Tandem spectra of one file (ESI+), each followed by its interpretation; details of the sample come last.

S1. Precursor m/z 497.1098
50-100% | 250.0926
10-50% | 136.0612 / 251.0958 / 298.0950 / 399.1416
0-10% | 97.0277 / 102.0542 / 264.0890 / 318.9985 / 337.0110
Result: Ion formula probably C15H25N6O9S2+. (p = 0.63). tR 0.2 min.
Annotated peaks: 97.0277 C5H5O2+; 102.0542 C4H8NO2+; 318.9985 C8H7N4O8S+

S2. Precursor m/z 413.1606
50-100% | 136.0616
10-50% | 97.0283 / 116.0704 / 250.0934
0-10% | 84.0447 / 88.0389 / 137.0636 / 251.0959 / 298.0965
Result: Tentatively COC(=O)C(N)CC[S+](C)CC1OC(n2cnc3c(N)ncnc32)C(O)C1O (C16H25N6O5S, [M]+). Class: 5'-deoxyribonucleosides. (p = 0.56). tR 0.3 min.
Annotated peaks: 88.0389 C3H6NO2+; 97.0283 C5H5O2+; 116.0704 C5H10NO2+; 136.0616 C5H6N5+; 250.0934 C10H12N5O3+
Ranked candidates: COC(=O)C(N)CC[S+](C)CC1OC(n2cnc3c(N)ncnc32)C(O)C1O as [M]+: 0.56; CC[S+](CCC(N)C(=O)[O-])CC1OC(n2cnc3c(N)ncnc32)C(O)C1O as [M+H]+: 0.09; C[S+](CCC(C)(N)C(=O)[O-])CC1OC(n2cnc3c(N)ncnc32)C(O)C1O as [M+H]+: 0.04; not listed: 0.31

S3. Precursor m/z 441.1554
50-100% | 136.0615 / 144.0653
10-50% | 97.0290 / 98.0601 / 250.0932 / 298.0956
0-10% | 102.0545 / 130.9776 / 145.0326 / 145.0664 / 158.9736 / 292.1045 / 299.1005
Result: Tentatively CC(=O)NC(CC[S+](C)CC1OC(n2cnc3c(N)ncnc32)C(O)C1O)C(=O)O (C17H25N6O6S, [M]+). (p = 0.67). tR 0.3 min.
Annotated peaks: 97.0290 C5H5O2+; 98.0601 C5H8NO+; 102.0545 C4H8NO2+; 136.0615 C5H6N5+; 144.0653 C6H10NO3+; 145.0326 C6H9O2S+; 250.0932 C10H12N5O3+; 298.0956 C11H16N5O3S+
Ranked candidates for C17H25N6O6S [M]+: CC(=O)NC(CC[S+](C)CC1OC(n2cnc3c(N)ncnc32)C(O)C1O)C(=O)O: 0.67; C[S+](CCCC(=O)NCC(=O)O)CC1OC(n2cnc3c(N)ncnc32)C(O)C1O (in silico): 0.03; not listed: 0.30

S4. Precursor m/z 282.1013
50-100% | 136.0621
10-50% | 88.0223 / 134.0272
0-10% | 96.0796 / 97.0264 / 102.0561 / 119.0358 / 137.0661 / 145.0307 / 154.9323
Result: Unassigned. tR 0.4 min.

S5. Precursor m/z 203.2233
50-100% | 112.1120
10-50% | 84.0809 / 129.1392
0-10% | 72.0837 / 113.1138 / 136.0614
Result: The ion is C10H27N4+. This scan alone may not settle the call. Much of the strong signal is not assigned to this ion. tR 0.5 min.

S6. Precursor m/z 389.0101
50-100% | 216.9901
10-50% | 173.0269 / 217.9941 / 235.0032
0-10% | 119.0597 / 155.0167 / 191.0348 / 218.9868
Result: Formula candidates: C13H13N2O8S2+ 0.15. tR 0.7 min.

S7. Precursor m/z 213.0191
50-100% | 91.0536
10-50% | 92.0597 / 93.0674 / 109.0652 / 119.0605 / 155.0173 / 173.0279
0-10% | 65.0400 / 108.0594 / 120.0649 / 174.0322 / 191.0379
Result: By mass alone: 91.0536 C7H7+. tR 0.8 min.

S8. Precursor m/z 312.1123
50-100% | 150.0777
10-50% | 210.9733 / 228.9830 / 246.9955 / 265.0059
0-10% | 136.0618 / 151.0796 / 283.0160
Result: No confident match or formula. tR 1.1 min.

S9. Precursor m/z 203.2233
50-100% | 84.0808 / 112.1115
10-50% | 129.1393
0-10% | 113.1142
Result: The ion is C10H27N4+. Much of the strong signal is not assigned to this ion. tR 1.2 min.

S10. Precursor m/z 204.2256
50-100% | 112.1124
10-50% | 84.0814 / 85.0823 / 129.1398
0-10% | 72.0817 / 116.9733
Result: No confident match or formula. tR 1.5 min.

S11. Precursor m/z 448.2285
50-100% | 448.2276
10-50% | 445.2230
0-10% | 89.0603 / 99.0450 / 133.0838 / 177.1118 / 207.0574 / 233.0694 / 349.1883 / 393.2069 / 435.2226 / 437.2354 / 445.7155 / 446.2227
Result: By mass alone: 99.0450 C5H7O2+, 89.0603 C4H9O2+. tR 3.8 min.

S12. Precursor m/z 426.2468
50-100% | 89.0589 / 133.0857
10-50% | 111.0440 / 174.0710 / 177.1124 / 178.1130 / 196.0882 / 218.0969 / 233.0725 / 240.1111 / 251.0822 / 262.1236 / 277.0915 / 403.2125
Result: By mass alone: 89.0589 C4H9O2+. tR 3.8 min.

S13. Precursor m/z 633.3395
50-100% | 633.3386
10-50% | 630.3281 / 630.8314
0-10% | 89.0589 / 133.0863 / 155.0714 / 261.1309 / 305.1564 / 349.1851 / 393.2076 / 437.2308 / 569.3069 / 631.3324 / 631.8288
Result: By mass alone: 133.0863 C6H13O3+, 89.0589 C4H9O2+. tR 4.0 min.

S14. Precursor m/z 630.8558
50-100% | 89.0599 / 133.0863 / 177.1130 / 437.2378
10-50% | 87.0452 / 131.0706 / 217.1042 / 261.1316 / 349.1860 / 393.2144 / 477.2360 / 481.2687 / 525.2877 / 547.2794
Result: By mass alone: 133.0863 C6H13O3+, 131.0706 C6H11O3+, 89.0599 C4H9O2+. tR 4.0 min.

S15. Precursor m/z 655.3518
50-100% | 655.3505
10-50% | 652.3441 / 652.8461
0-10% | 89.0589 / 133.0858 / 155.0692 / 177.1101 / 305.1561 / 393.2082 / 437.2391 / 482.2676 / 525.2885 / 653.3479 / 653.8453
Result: By mass alone: 89.0589 C4H9O2+. tR 4.0 min.

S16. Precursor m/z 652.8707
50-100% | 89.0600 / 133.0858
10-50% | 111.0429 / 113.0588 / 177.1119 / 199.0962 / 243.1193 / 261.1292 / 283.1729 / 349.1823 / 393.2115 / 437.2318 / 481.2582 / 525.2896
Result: By mass alone: 89.0600 C4H9O2+. tR 4.0 min.

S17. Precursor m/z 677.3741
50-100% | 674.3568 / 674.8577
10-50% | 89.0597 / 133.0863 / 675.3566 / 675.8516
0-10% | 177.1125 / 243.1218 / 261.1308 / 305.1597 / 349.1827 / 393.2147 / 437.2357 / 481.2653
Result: By mass alone: 133.0863 C6H13O3+, 89.0597 C4H9O2+. tR 4.0 min.

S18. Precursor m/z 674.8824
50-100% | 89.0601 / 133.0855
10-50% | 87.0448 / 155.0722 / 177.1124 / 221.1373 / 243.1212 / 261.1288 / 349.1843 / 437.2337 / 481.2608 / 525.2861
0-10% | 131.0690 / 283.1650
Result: By mass alone: 89.0601 C4H9O2+, 87.0448 C4H7O2+. tR 4.1 min.

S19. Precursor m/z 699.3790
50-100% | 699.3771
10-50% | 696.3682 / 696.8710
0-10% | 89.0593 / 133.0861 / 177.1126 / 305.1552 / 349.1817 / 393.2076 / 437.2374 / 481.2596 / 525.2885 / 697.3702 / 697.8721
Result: By mass alone: 89.0593 C4H9O2+. tR 4.1 min.

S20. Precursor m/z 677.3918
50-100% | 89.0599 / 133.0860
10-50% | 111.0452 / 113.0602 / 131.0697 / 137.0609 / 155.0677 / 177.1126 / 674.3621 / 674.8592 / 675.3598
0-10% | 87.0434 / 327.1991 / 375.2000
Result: By mass alone: 113.0602 C6H9O2+, 89.0599 C4H9O2+, 87.0434 C4H7O2+. tR 4.1 min.

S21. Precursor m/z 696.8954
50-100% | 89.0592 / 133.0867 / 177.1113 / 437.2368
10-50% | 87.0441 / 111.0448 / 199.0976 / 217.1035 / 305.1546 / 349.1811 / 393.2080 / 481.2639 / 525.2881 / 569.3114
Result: By mass alone: 133.0867 C6H13O3+, 111.0448 C6H7O2+, 89.0592 C4H9O2+, 87.0441 C4H7O2+. tR 4.1 min.

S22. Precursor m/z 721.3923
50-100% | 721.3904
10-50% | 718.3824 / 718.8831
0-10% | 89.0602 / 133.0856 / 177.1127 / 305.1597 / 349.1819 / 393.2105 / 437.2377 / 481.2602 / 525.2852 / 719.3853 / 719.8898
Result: By mass alone: 89.0602 C4H9O2+. tR 4.1 min.

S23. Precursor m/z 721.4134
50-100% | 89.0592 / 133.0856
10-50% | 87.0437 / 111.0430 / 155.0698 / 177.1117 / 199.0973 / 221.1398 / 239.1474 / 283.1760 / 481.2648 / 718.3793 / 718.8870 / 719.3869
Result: By mass alone: 89.0592 C4H9O2+, 87.0437 C4H7O2+. tR 4.1 min.

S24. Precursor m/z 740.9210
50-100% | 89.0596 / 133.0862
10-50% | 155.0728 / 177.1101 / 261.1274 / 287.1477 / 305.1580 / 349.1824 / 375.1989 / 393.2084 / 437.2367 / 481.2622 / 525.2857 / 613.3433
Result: By mass alone: 133.0862 C6H13O3+, 89.0596 C4H9O2+. tR 4.1 min.

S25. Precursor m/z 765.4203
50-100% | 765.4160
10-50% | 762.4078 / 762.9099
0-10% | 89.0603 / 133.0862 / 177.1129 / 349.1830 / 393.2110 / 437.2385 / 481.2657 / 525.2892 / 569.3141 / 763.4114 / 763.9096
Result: By mass alone: 133.0862 C6H13O3+, 89.0603 C4H9O2+. tR 4.2 min.

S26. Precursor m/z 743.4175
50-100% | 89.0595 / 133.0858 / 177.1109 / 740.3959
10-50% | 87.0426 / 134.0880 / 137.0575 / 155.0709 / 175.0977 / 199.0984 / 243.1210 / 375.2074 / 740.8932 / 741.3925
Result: By mass alone: 155.0709 C8H11O3+, 89.0595 C4H9O2+. tR 4.2 min.

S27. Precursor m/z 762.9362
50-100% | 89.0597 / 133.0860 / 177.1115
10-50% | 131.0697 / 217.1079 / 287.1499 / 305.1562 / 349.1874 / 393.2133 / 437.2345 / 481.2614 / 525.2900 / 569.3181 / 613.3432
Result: By mass alone: 89.0597 C4H9O2+. tR 4.2 min.

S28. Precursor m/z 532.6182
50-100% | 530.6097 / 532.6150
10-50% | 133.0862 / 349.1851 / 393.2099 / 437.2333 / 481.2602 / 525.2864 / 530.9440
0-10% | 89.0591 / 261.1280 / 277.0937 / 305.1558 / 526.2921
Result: By mass alone: 133.0862 C6H13O3+, 89.0591 C4H9O2+. tR 4.2 min.

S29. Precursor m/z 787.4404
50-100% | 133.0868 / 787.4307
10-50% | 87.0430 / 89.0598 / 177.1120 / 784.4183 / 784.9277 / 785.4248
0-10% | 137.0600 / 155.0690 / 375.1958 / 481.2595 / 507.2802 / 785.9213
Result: By mass alone: 133.0868 C6H13O3+, 89.0598 C4H9O2+. tR 4.2 min.

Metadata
Organism: Acinonyx jubatus
MS platform: maXis
Study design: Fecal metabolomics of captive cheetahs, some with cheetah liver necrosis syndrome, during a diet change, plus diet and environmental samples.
Material: denamarin
Project: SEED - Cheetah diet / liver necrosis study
Tags: cheetah, liver, diet, food, fecal
